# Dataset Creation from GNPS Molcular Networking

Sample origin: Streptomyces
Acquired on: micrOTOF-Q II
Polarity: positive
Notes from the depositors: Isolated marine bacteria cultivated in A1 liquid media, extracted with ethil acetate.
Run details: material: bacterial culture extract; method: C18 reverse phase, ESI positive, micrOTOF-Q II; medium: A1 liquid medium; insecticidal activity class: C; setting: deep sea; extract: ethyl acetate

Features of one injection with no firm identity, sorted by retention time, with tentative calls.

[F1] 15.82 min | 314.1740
pic 132.044 / 100 C8H6NO+ (loss of C11H18O2); pic 105.032 / 39 C7H5O+; pic 314.170 / 27 C19H24NO3+ precursor; pic 104.051 / 25 C7H6N+; pic 150.055 / 25 C8H8NO2+ (loss of C11H16O); pic 107.083 / 18 C8H11+; pic 106.057 / 9; pic 296.168 / 8;
pic 119.082 / 7; pic 133.060 / 7; pic 120.051 / 7; pic 123.126 / 7; pic 125.095 / 7 C8H13O+ (loss of C11H11NO2); pic 297.198 / 7; pic 277.205 / 6; pic 103.055 / 6 C8H7+;
pic 266.087 / 6; pic 277.269 / 5; pic 295.090 / 5; pic 259.207 / 5; pic 95.086 / 4 C7H11+; pic 134.095 / 4 C9H12N+ (loss of C10H12O3); pic 291.059 / 4; pic 280.143 / 4;
pic 279.229 / 4
Annotation: Ion formula probably C19H24NO3+.

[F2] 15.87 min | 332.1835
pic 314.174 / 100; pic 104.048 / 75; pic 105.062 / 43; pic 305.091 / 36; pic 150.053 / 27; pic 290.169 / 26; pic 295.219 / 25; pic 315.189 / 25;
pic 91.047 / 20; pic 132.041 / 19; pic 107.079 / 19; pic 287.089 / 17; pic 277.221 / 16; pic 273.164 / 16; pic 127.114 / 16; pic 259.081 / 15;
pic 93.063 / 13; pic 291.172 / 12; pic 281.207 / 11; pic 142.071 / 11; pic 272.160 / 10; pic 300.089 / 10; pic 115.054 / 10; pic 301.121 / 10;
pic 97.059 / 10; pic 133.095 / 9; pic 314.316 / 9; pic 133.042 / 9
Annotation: Neutral losses: H2O to 314.174, C2H2O to 290.169, C2H4O2 to 272.160. Small ions: 133.095 C5H13N2O2+, 107.079 C3H11N2O2+. Candidate ion formulas, none certain: C15H22N7O2+, score 0.08.

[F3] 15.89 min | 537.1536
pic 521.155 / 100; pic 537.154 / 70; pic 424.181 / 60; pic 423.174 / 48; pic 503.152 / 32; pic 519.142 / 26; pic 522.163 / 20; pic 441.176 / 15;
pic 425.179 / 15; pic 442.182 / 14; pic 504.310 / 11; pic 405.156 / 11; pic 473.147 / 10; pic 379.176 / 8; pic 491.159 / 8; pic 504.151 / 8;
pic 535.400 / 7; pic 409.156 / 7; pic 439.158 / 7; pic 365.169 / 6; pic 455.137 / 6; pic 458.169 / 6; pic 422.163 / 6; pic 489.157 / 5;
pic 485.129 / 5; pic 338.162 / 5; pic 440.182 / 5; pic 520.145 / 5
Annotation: Neutral losses: H2O to 519.142. Candidate ion formulas, none certain: C24H29N2O10S+, score 0.24.

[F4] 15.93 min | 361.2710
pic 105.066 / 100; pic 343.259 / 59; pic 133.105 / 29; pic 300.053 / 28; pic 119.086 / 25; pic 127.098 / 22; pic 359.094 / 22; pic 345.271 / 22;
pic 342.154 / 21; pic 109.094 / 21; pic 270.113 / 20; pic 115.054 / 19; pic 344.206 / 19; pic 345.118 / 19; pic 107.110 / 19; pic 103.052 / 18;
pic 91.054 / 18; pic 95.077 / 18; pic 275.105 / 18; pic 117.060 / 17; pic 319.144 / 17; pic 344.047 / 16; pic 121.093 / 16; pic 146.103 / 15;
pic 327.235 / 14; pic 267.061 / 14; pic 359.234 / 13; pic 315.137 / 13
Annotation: Neutral losses: H2O to 343.259. Candidate ion formulas, none certain: C18H37N2O5+, score 0.40.

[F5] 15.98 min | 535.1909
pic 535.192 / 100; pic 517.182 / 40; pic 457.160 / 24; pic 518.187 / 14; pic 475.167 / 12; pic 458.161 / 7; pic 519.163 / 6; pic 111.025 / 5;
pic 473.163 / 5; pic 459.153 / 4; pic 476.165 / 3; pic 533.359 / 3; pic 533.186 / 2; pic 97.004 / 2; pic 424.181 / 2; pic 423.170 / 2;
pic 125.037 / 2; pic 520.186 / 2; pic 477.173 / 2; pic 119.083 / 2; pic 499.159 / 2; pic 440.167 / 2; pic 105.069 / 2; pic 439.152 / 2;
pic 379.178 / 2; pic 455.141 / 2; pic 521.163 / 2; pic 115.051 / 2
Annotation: Neutral losses: C2H4O2 to 475.167. Candidate ion formulas, none certain: C29H31N2O6S+, score 0.15.

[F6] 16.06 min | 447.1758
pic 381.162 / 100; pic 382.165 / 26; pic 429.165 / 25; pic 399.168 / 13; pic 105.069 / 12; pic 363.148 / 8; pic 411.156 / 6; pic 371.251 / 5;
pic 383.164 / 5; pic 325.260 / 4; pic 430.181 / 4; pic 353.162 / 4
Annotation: Neutral losses: H2O to 429.165, CH4S to 399.168. Candidate ion formulas, none certain: C22H27N2O8+, score 0.44.

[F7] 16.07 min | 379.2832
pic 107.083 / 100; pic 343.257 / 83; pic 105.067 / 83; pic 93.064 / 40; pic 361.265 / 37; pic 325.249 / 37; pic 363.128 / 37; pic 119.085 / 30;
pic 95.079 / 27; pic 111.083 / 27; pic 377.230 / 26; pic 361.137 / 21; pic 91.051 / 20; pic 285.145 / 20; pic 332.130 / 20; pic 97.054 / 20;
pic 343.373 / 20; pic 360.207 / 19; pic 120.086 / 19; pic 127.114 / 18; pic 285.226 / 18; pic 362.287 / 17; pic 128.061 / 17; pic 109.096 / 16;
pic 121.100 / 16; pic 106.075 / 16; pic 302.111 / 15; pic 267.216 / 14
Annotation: Ion formula probably C23H39O4+. Some main peaks are unassigned, so the spectrum may be mixed.

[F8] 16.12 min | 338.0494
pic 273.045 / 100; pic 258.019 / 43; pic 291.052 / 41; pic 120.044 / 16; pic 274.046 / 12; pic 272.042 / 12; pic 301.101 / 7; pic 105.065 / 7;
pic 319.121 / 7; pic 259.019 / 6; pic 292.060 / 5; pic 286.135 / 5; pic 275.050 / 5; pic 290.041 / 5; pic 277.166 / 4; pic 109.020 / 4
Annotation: Candidate ion formulas, none certain: C18H12NO4S+, score 0.26.

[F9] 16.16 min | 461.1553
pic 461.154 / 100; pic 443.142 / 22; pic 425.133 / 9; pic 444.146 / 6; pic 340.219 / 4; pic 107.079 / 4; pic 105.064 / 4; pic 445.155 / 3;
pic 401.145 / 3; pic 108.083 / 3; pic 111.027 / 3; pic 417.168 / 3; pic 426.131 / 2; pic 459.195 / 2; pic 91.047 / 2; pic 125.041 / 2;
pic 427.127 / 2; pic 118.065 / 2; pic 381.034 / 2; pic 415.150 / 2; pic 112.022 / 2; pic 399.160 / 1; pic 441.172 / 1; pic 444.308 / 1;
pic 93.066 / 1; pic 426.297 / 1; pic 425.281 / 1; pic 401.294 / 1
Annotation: Neutral losses: H2O to 443.142, 2 H2O to 425.133. Candidate ion formulas, none certain: C22H25N2O9+, score 0.84. Top candidate: [M+H]+ of C22H24N2O9. If C22H25N2O9+: main product ions: 443.142 C22H23N2O8+, 425.133 C22H21N2O7+, 417.168 C21H25N2O7+, 415.150 C21H23N2O7+, 118.065 C8H8N+, 112.022 CH6NO5+, 111.027 C2H7O5+, 107.079 C3H11N2O2+, 105.064 C3H9N2O2+, 93.066 C2H9N2O2+.

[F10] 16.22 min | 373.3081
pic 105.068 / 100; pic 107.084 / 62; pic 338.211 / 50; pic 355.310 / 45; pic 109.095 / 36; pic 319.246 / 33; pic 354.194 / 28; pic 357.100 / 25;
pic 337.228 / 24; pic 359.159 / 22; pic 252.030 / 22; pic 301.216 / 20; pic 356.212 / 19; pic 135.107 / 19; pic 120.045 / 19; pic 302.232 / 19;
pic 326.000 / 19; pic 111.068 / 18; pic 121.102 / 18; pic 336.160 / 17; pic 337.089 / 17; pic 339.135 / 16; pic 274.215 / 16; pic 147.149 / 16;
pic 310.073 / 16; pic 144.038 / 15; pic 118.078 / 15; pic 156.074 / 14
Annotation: Small ions: 147.149 C7H19N2O+, 121.102 C9H13+.

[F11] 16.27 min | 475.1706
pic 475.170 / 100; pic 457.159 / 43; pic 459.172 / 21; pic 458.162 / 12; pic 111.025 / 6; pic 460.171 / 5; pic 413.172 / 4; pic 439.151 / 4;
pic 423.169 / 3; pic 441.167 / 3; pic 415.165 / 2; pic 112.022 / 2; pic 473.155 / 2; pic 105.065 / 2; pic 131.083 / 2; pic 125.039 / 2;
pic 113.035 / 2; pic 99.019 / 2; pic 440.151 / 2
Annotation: Neutral losses: H2O to 457.159. Candidate ion formulas, none certain: C23H27N2O9+, score 0.53. Top candidate: [M+H]+ of C23H26N2O9. If C23H27N2O9+: fragments: 457.159 C23H25N2O8+, 439.151 C23H23N2O7+, 413.172 C22H25N2O6+, 131.083 C10H11+, 113.035 C4H5N2O2+, 112.022 CH6NO5+, 105.065 C3H9N2O2+, 99.019 C3H3N2O2+.

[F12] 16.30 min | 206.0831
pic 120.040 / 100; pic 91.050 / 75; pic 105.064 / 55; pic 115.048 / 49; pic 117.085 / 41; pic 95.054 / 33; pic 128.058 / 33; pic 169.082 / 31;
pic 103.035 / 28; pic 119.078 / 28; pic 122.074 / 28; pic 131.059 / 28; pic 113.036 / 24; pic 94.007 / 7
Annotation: No confident match or formula.

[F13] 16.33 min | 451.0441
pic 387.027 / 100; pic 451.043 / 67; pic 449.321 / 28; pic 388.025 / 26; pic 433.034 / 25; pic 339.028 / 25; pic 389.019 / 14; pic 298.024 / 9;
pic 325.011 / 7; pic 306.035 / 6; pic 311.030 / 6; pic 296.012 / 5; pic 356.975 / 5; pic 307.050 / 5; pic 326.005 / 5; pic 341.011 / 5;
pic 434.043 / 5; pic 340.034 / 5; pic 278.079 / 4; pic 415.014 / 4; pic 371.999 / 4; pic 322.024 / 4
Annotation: Neutral losses: H2O to 433.034, CH2O2 + H2O to 387.027. Candidate ion formulas, none certain: C18H15N2O10S+, score 0.10.

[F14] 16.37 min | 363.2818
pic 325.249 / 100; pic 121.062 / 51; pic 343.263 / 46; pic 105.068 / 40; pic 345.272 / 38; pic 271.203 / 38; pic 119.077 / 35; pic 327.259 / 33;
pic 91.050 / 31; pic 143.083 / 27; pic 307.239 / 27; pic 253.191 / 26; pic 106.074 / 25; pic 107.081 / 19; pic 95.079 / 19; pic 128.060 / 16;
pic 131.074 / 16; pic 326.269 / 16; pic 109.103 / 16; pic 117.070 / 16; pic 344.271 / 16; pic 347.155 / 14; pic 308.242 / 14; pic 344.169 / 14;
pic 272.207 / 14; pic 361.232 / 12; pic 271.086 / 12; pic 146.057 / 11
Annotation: Neutral losses: H2O to 345.272, 2 H2O to 327.259.

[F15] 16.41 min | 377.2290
pic 377.228 / 100; pic 359.217 / 22 C20H32NaO4+ (loss of H2O); pic 360.224 / 4; pic 107.056 / 2; pic 330.120 / 2; pic 105.066 / 2; pic 106.063 / 2; pic 325.246 / 1;
pic 331.134 / 1; pic 343.257 / 1; pic 361.228 / 1
Annotation: [M+Na]+ of C20H34O5; best candidate, uncertain: dinoprost, CCCCCC(O)C=CC1C(O)CC(O)C1CC=CCCCC(=O)O. Class: Fatty Acyls.
Possible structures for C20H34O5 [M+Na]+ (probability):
  dinoprost, CCCCCC(O)C=CC1C(O)CC(O)C1CC=CCCCC(=O)O, p=63%
  5-F2c-IsoP, CCCCCC=CCC1C(O)CC(O)C1C=CC(O)CCCC(=O)O, p=5%
  CCCCCC1C(=O)CC(O)C1C=CC(O)CCCCCCC(=O)O, p=4%
  CCC(O)C=CC1C(O)CC(O)C1CC=CCCCCCCC(=O)O, p=4%
  none of these, p=24%

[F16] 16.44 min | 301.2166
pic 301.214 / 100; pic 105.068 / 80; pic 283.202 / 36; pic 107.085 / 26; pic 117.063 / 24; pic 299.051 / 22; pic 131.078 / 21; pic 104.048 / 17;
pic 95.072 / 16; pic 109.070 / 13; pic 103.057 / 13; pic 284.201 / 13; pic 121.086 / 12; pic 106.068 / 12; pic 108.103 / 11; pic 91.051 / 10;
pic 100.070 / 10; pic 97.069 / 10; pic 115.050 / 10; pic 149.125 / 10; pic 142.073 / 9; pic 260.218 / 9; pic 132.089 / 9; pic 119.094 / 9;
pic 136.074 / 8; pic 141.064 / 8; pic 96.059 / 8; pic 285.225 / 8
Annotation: Ion formula probably C20H29O2+.

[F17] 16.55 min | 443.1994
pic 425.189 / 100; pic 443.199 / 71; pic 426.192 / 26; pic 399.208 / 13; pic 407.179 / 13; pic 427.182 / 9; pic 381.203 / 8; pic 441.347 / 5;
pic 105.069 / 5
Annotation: Neutral losses: H2O to 425.189, 2 H2O to 407.179, CO2 to 399.208. Candidate ion formulas, none certain: C24H31N2O4S+, score 0.52. Top candidate: [M+H]+ of C24H30N2O4S. If C24H31N2O4S+: fragment formulas: 425.189 C24H29N2O3S+, 407.179 C24H27N2O2S+, 399.208 C23H31N2O2S+, 381.203 C24H29O4+, 105.069 C8H9+.

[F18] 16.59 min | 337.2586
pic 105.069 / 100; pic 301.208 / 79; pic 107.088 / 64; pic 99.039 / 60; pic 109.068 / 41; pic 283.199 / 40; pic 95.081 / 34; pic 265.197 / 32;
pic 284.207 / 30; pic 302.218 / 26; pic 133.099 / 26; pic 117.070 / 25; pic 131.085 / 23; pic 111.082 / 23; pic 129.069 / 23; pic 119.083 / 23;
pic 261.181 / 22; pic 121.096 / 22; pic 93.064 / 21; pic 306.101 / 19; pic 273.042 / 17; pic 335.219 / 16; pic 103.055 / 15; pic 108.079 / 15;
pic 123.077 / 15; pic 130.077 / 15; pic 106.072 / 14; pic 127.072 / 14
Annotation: Neutral losses: H2O + NH3 to 302.218. Small ions: 111.082 C7H11O+.

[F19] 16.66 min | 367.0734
pic 349.063 / 100 C19H13N2O3S+ (loss of H2O); pic 367.076 / 39 C19H15N2O4S+ precursor; pic 350.064 / 21; pic 321.070 / 18 C18H13N2O2S+ (loss of CH2O2); pic 303.060 / 11 C18H11N2OS+ (loss of CH2O2 + H2O); pic 323.083 / 9 C18H15N2O2S+ (loss of CO2); pic 287.082 / 8; pic 319.052 / 6 C18H11N2O2S+ (loss of CH4O2);
pic 351.067 / 5; pic 278.052 / 5; pic 293.073 / 5 C17H13N2OS+ (loss of C2H2O3); pic 322.071 / 4
Annotation: Likely formula C19H14N2O4S ([M+H]+, ion C19H15N2O4S+).
